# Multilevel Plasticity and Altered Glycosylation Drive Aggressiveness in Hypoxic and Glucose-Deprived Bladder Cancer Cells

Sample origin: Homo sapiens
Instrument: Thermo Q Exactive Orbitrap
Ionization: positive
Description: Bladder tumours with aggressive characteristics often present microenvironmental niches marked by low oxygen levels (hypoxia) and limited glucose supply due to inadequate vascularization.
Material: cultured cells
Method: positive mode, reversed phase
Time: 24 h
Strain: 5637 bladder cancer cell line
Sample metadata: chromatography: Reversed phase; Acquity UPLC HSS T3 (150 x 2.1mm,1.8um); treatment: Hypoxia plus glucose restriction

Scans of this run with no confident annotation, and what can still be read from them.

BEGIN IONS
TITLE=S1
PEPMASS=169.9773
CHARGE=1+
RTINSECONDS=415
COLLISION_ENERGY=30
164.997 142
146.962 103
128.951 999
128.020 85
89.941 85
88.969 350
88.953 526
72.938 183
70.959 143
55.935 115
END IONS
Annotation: Reads as inorganic or metal-containing ion.

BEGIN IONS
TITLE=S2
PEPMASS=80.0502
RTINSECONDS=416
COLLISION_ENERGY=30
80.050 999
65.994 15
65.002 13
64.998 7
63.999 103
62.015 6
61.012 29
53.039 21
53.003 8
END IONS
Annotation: Mass differences fit HCN to 53.039. Fragments with one fitting formula: 53.039 C4H5+. Formula: undetermined. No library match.

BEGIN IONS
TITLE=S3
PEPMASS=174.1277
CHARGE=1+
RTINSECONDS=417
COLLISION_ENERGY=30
174.128 999 C12H16N+ (precursor)
159.104 122 C11H13N+•
158.098 61 C11H12N+ (CH4 lost)
145.089 96 C10H11N+•
144.081 73 C10H10N+ (C2H6 lost)
132.081 436 C9H10N+ (C3H6 lost)
118.066 129 C8H8N+ (C4H8 lost)
117.058 38
84.960 42
57.071 22 C4H9+
END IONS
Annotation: [M+H]+ of C12H15N, probably 2,2,4-Trimethyl-1,2-dihydroquinoline, CC1=CC(C)(C)Nc2ccccc21. Likely class: Quinolines and derivatives.
Structure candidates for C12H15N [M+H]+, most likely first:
2,2,4-Trimethyl-1,2-dihydroquinoline, CC1=CC(C)(C)Nc2ccccc21 0.88
none of these 0.12

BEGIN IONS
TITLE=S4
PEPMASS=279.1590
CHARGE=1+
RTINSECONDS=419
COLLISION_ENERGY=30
150.027 37
149.024 999 C8H5O3+
57.071 99 C4H9+
END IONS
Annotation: Tentatively Dibutyl phthalate, CCCCOC(=O)c1ccccc1C(=O)OCCCC or a related isomer (C16H22O4, [M+H]+). Likely class: Benzene and substituted derivatives.
Structure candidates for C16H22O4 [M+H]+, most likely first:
Dibutyl phthalate, CCCCOC(=O)c1ccccc1C(=O)OCCCC 0.68
Diisobutyl phthalate, CC(C)COC(=O)c1ccccc1C(=O)OCC(C)C 0.09
none of these 0.23

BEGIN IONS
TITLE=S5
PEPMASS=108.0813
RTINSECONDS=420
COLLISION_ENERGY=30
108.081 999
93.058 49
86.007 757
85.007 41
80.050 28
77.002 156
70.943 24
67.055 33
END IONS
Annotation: Ion formula probably C7H10N+. This spectrum alone may not be enough to confirm it.

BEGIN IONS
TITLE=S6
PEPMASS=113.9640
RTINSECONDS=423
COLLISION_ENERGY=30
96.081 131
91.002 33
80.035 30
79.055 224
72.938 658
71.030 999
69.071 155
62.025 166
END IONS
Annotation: Formula: undetermined. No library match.

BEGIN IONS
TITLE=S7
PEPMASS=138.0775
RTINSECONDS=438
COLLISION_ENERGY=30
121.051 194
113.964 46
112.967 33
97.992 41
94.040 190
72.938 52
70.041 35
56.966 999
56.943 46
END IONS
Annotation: Ion formula probably C5H8N5+. This spectrum alone may not be enough to confirm it. The spectrum may be mixed.

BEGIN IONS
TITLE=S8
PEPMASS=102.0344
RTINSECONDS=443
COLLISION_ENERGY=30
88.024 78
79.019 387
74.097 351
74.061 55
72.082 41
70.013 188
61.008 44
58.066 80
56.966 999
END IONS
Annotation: Formula: undetermined. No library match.

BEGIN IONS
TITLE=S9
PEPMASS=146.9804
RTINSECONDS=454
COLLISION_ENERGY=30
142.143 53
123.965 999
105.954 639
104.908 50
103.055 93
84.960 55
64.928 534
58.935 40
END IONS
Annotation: Reads as inorganic or metal-containing ion.

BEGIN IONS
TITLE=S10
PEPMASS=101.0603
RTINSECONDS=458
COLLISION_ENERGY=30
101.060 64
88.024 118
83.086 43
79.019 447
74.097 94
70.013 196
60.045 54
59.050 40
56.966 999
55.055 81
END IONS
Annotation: Ion C5H9O2+, likely [M+H]+ of C5H8O2; structure open. Much of the strong signal is not assigned to this ion.

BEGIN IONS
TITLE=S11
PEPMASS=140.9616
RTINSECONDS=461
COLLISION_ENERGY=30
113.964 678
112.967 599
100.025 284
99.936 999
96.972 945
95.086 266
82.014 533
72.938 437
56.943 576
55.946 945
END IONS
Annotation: Reads as inorganic or metal-containing ion.

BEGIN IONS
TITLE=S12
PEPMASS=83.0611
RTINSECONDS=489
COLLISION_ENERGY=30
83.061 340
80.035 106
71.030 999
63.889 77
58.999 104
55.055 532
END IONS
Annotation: Ion formula probably C4H7N2+. Much of the strong signal is not assigned to this ion. The spectrum may be mixed.

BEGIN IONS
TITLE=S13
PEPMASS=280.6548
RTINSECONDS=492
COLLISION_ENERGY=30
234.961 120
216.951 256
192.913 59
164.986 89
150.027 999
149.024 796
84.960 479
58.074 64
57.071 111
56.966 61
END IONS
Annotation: Reads as multiply charged ion. Another ion of the same compound would help confirm this. The spectrum may be mixed.

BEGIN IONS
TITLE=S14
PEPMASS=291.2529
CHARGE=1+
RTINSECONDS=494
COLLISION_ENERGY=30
188.056 74
164.985 121
138.986 71
89.060 999
71.086 276 C5H11+
57.071 314 C4H9+
52.067 53
END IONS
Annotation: Tentatively 2-[2-(2-decoxyethoxy)ethoxy]ethanol, CCCCCCCCCCOCCOCCOCCO or a related isomer (C16H34O4, [M+H]+). Likely class: Organooxygen compounds.
Structure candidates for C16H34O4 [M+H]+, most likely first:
2-[2-(2-decoxyethoxy)ethoxy]ethanol, CCCCCCCCCCOCCOCCOCCO 0.69
none of these 0.31

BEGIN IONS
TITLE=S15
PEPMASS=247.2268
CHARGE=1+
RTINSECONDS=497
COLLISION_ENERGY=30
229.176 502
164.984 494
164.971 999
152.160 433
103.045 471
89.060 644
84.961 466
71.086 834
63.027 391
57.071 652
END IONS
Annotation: Ion formula probably C14H31O3+. Much of the strong signal is not assigned to this ion.

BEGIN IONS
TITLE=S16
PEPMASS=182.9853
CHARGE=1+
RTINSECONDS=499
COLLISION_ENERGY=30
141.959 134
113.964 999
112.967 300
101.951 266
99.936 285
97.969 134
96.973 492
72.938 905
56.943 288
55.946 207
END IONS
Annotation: Reads as inorganic or metal-containing ion.

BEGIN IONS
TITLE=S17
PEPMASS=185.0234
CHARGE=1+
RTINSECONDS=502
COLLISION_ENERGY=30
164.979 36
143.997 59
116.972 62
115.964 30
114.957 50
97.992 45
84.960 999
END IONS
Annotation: Reads as inorganic or metal-containing ion.

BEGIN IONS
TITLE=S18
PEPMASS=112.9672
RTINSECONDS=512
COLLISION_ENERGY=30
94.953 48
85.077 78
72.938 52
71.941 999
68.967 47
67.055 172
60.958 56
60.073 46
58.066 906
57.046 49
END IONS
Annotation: Formula: undetermined. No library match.

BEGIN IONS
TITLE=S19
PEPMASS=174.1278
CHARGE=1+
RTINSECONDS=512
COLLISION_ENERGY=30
174.128 999 C12H16N+ (precursor)
159.104 143 C11H13N+•
158.096 60 C11H12N+ (CH4 lost)
146.096 34
145.089 91 C10H11N+•
144.081 82 C10H10N+ (C2H6 lost)
132.081 435 C9H10N+ (C3H6 lost)
131.073 31
118.066 135 C8H8N+ (C4H8 lost)
106.066 39 C7H8N+ (C5H8 lost)
END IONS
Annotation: [M+H]+ of C12H15N, probably 2,2,4-Trimethyl-1,2-dihydroquinoline, CC1=CC(C)(C)Nc2ccccc21. Likely class: Quinolines and derivatives.
Structure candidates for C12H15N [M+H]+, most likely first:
2,2,4-Trimethyl-1,2-dihydroquinoline, CC1=CC(C)(C)Nc2ccccc21 0.88
none of these 0.12

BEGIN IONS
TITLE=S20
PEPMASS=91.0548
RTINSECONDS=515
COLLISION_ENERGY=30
91.055 999 C7H7+ (precursor)
65.039 160 C5H5+ (C2H2 lost)
56.966 45
END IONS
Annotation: Ion formula probably C7H7+. The spectrum may be mixed.

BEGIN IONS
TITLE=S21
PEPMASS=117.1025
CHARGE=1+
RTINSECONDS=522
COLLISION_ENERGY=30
117.103 168 C5H13N2O+ (precursor)
100.076 556 C5H10NO+ (NH3 lost)
74.097 999 C4H12N+ (HNCO lost)
72.045 688 C3H6NO+ (C2H7N lost)
END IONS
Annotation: [M+H]+ of C5H12N2O, probably 1,1-diethylurea, CCN(CC)C(N)=O. Likely class: Organic carbonic acids and derivatives.
Structure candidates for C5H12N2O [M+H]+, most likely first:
1,1-diethylurea, CCN(CC)C(N)=O 0.75
none of these 0.25

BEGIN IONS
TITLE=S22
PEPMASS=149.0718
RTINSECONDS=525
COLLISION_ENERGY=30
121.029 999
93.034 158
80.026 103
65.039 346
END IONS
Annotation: Ion formula probably C8H9N2O+. The spectrum may be mixed.

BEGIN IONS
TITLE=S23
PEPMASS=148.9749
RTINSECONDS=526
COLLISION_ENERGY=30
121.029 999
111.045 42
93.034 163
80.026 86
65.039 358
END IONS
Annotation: Formula: undetermined. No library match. The spectrum may be mixed.

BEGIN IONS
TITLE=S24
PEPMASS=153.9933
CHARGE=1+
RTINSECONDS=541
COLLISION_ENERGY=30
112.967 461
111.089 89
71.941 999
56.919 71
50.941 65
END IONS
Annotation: Reads as inorganic or metal-containing ion.

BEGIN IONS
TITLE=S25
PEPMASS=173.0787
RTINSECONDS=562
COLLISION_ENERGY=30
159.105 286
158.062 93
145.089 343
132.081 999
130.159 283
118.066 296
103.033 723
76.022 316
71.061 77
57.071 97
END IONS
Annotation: Fragments with one fitting formula: 71.061 C3H7N2+, 57.071 C4H9+. Formula: undetermined. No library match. The spectrum may be mixed.

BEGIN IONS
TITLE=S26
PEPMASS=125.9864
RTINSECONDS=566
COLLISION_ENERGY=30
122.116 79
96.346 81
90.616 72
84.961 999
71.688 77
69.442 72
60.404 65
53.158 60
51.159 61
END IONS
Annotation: Reads as inorganic or metal-containing ion. A better scan would help confirm this.

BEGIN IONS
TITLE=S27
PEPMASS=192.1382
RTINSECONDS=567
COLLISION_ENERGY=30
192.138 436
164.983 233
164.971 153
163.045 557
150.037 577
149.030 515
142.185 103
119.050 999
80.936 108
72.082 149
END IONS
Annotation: Tentatively DEET, CCN(CC)C(=O)c1cccc(C)c1 or a related isomer (C12H17NO, [M+H]+). The spectrum may be mixed.

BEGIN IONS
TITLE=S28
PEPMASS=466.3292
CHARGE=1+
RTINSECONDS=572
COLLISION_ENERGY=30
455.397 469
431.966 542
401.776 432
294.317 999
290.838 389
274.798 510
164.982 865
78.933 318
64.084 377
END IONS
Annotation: Ion formula probably C23H49NO6P+. Much of the strong signal is not assigned to this ion.

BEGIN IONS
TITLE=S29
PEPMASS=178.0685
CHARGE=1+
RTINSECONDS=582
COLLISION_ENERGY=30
178.069 999 C10H12NS+ (precursor)
164.985 50
164.940 27
163.045 216 C9H9NS+•
159.001 27
136.022 200 C7H6NS+ (C3H6 lost)
129.038 25
104.007 25
96.045 42
END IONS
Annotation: Ion formula C10H12NS+; adduct and structure open. A better scan would help confirm this.

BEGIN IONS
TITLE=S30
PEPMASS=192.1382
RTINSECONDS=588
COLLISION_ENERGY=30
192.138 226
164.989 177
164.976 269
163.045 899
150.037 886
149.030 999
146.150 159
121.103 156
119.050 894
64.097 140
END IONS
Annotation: Ion formula C12H18NO+; adduct and structure open. The spectrum may be mixed.

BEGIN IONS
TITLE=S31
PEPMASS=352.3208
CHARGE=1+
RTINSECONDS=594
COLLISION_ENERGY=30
164.967 230
109.102 272 C8H13+
95.086 680 C7H11+
89.060 167
81.071 999 C6H9+
71.087 166 C5H11+
69.071 152 C5H9+
67.055 718 C5H7+
57.071 261 C4H9+
55.055 165 C4H7+
END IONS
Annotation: Ion formula C22H42NO2+; adduct and structure open.

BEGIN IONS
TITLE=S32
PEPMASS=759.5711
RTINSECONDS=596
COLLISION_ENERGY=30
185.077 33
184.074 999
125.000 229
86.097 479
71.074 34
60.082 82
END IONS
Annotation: A weak lead: PC 34:2, C42H80NO8P, [M+H]+. What was isolated is the M+1 isotope of that ion.

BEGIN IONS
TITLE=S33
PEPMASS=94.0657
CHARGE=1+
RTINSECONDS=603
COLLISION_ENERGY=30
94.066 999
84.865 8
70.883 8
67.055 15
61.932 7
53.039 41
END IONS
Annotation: Mass differences fit HCN to 67.055. Fragments with one fitting formula: 67.055 C5H7+, 53.039 C4H5+. Formula: undetermined. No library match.

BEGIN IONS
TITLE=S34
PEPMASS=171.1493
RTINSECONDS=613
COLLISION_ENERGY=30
171.150 458 C9H19N2O+ (precursor)
165.009 123
164.986 157
164.935 140
89.071 848 C3H9N2O+ (C6H10 lost)
83.086 464 C6H11+ (C3H8N2O lost)
72.045 999 C3H6NO+ (C6H13N lost)
END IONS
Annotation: Ion C9H19N2O+, likely [M+H]+ of C9H18N2O; structure open.
Structure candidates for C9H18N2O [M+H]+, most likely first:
3-Cyclohexyl-1,1-dimethylurea, CN(C)C(=O)NC1CCCCC1 0.17
none of these 0.83
